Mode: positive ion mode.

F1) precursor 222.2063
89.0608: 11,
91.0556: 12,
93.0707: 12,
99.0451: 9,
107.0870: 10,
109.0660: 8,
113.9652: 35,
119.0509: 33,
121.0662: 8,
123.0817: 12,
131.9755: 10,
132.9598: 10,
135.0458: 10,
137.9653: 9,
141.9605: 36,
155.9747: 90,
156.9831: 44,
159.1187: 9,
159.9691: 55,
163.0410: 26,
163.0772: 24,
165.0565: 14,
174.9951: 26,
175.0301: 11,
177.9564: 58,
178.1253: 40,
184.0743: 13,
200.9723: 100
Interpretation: Unassigned. Retention 172 s.

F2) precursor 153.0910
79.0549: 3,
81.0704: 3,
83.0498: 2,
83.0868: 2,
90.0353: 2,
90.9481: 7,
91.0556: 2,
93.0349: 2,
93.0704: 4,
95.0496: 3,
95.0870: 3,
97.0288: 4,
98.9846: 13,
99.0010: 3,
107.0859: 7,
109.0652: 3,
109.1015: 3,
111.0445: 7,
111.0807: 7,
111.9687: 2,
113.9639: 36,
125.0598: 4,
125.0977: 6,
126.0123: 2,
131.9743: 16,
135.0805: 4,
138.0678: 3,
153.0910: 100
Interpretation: Precursor loses H2O to 135.0805, C2H2O to 111.0807, C3H6 to 111.0445, CH2O2 to 107.0859. Ion formula probably C9H13O2+. Retention 170 s.

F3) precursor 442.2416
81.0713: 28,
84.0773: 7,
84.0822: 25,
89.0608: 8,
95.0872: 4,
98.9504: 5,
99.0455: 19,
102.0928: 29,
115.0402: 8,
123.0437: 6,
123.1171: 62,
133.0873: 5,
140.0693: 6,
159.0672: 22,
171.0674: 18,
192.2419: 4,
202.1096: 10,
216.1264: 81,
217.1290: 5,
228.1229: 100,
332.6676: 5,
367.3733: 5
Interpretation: Fragments with one fitting formula: 159.0672 C8H7N4+, 123.1171 C9H15+. Retention 184 s.

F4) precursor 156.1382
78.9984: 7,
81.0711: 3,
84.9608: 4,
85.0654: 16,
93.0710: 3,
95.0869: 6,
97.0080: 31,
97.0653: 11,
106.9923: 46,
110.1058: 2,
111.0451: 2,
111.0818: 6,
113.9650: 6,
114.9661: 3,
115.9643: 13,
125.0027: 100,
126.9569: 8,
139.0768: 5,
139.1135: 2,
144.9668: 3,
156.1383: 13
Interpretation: Precursor loses C3H9N to 97.0653. The ion is C9H18NO+. A better scan would help confirm this. Much of the strong signal is not assigned to this ion. Retention 173 s.

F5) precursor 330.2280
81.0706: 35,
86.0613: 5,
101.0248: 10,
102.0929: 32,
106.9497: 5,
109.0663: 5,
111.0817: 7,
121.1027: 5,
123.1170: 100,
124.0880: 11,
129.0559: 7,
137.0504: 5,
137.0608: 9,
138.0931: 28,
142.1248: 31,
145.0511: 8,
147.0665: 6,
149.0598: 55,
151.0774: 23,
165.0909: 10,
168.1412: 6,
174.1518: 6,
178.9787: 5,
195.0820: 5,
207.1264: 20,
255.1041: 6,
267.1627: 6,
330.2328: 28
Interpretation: Ion formula probably C17H32NO5+. A better scan would help confirm this. Retention 183 s.

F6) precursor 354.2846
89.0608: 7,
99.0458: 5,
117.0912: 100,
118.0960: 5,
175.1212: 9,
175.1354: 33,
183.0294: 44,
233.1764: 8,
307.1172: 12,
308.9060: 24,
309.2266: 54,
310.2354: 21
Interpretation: Precursor loses C2H7N to 309.2266. The ion is C17H40NO6+. Retention 172 s.

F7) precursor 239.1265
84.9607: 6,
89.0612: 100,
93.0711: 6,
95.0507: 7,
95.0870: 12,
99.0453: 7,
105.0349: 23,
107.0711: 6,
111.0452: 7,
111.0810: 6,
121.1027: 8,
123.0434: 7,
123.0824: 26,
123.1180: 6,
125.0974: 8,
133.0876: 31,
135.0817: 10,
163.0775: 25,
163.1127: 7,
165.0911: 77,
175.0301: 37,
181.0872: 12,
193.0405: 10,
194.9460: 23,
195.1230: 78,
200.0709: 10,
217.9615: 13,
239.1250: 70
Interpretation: Fragments with one fitting formula: 111.0810 C7H11O+, 107.0711 C4H11O3+. Retention 170 s.

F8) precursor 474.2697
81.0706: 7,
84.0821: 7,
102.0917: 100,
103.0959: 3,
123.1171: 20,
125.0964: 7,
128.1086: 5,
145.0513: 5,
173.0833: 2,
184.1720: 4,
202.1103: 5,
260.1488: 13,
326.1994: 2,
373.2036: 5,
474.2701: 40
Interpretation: Ion C23H40NO9+, likely [M+H]+ of C23H39NO9; structure open. A better scan would help confirm this. Retention 173 s.
Chance of each structure for C23H39NO9 [M+H]+: 0.18 COC(=O)CCC(=O)OCCOCCN1C(C)(C)CC(OC(=O)CCC(=O)OC)CC1(C)C (in silico); 0.82 none of these

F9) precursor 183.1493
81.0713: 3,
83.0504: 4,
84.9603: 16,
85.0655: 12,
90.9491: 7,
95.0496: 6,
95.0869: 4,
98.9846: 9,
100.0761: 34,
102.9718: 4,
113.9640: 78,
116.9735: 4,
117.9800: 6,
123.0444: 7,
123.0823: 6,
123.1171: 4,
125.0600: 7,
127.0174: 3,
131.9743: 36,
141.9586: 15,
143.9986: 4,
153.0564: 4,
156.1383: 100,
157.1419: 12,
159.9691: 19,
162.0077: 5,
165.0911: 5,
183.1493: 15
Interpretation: Precursor loses HCN to 156.1383. Ion formula probably C10H19N2O+. A better scan would help confirm this. Much of the strong signal is not assigned to this ion. Retention 185 s.

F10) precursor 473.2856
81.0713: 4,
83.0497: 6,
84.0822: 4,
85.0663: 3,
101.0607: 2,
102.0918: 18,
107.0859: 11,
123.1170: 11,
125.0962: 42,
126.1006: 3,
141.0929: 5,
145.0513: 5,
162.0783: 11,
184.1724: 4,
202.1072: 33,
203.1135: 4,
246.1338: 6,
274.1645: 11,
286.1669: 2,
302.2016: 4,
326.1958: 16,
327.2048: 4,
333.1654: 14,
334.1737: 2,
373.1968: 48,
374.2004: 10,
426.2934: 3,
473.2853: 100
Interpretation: Fragments with one fitting formula: 125.0962 C8H13O+, 123.1170 C9H15+, 107.0859 C8H11+, 102.0918 C5H12NO+, 83.0497 C5H7O+. Formula candidates: C23H41N2O8+ (67% of fragment height). Retention 170 s.

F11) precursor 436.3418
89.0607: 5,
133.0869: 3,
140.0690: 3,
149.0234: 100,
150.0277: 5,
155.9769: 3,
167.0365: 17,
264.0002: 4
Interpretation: Ion C26H46NO4+, likely [M+NH4]+ of C26H42O4; structure open. Retention 171 s.
Chance of each structure for C26H42O4 [M+NH4]+: 0.10 Dinonyl phthalate, CCCCCCCCCOC(=O)c1ccccc1C(=O)OCCCCCCCCC; 0.03 dinonan-2-yl benzene-1,3-dicarboxylate, CCCCCCCC(C)OC(=O)c1cccc(C(=O)OC(C)CCCCCCC)c1; 0.03 Di(2,6-dimethyl-4-heptyl) phthalate, CC(C)CC(CC(C)C)OC(=O)c1ccccc1C(=O)OC(CC(C)C)CC(C)C; 0.84 none of these

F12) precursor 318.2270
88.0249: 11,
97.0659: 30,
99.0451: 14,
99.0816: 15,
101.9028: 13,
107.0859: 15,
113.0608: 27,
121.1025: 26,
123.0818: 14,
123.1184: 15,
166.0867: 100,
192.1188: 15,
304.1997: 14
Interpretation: Ion formula probably C16H32NO5+. Retention 182 s.

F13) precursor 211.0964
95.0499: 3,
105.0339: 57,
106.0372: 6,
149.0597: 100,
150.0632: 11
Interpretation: Likely 2-(2-Hydroxyethoxy)ethyl benzoate, O=C(OCCOCCO)c1ccccc1 (C11H14O4, [M+H]+). Likely class: Benzene and substituted derivatives. Retention 178 s.
Chance of each structure for C11H14O4 [M+H]+: 0.76 2-(2-Hydroxyethoxy)ethyl benzoate, O=C(OCCOCCO)c1ccccc1; 0.24 none of these

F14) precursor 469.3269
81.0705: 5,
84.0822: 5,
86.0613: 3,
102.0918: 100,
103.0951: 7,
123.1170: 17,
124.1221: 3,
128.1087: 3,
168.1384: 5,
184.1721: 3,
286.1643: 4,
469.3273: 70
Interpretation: Ion formula probably C25H45N2O6+. Retention 175 s.

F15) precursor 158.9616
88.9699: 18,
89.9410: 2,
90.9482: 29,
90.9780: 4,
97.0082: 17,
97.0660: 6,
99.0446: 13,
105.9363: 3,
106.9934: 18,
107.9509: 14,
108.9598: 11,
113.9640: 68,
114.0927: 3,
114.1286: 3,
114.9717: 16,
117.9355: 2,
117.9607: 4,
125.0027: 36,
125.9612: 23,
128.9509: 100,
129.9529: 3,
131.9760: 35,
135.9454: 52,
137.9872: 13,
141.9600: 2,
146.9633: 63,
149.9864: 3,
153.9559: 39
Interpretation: Reads as inorganic or metal-containing ion. Retention 185 s.

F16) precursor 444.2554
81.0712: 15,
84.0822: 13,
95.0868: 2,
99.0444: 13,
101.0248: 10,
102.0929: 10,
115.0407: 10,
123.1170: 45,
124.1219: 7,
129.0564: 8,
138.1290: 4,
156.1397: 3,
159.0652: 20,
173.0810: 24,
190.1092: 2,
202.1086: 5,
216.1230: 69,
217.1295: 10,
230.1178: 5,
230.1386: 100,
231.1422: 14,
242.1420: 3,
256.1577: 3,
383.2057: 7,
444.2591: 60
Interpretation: Fragments with one fitting formula: 123.1170 C9H15+, 99.0444 C5H7O2+. Retention 175 s.

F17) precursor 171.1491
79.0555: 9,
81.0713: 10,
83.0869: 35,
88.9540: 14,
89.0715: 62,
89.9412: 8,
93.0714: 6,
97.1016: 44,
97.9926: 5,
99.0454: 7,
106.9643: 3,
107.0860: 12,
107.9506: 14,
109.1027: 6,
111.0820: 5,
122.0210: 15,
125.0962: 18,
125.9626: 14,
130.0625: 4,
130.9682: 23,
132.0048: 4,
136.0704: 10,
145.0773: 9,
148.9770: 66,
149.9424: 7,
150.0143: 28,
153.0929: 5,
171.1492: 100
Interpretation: Ion formula probably C9H19N2O+. Retention 172 s.

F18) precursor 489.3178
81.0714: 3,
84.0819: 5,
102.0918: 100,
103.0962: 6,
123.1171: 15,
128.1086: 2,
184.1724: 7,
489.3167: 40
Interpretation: Fragments with one fitting formula: 123.1171 C9H15+, 102.0918 C5H12NO+. Formula candidates: C24H45N2O8+ (42% of fragment height). Retention 182 s.

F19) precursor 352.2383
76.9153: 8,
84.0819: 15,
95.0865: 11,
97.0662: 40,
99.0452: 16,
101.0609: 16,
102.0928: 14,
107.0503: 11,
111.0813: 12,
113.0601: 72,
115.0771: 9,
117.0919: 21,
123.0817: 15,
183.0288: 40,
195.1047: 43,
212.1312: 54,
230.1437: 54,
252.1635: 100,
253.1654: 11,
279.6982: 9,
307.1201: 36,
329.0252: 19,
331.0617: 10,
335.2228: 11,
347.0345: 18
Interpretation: Fragments with one fitting formula: 117.0919 C6H13O2+, 113.0601 C6H9O2+, 111.0813 C7H11O+. Retention 169 s.

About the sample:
Listed for the study as a whole: Homo sapiens, environmental samples
Mass spectrometer: Orbitrap (Q-Exactive)
Study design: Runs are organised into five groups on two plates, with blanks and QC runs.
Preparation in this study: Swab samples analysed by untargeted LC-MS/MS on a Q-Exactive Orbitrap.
Run details: material: swab
